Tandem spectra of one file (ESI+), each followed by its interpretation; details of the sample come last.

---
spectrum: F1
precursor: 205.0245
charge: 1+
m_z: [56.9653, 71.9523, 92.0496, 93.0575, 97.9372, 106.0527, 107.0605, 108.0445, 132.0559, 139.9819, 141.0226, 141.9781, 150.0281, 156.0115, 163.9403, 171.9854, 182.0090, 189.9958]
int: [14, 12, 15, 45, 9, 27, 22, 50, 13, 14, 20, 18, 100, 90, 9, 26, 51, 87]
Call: Unassigned. Eluted at 2.2 min.

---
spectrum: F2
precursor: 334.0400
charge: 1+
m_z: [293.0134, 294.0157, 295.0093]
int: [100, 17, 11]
ion: ["C10H10BrN6+ (loss of C2H3N)", null, null]
Call: Tentative composition C12H13BrN7+. Eluted at 2.2 min.

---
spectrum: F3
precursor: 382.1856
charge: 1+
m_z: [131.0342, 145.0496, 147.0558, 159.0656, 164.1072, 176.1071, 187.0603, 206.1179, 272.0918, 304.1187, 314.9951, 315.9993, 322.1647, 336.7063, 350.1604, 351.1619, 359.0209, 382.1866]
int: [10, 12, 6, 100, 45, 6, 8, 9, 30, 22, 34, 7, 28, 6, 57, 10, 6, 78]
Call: Losses from the precursor: CH4O to 350.1604, C2H4O2 to 322.1647. Ranked ion formulas (unconfirmed): C19H28NO7+ (score 0.40, explains 65%). Eluted at 2.2 min.

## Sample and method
Acquired on: Q Exactive
Preparation in this study: Thermo Vanquish UHPLC coupled to Q Exactive, data-dependent acquisition, positive ionisation mode.
Material: standard mix
Method: Q Exactive, Vanquish, DDA, positive mode
Run type: standard
Title: cyclic peptide 94NPD2 - positive mode
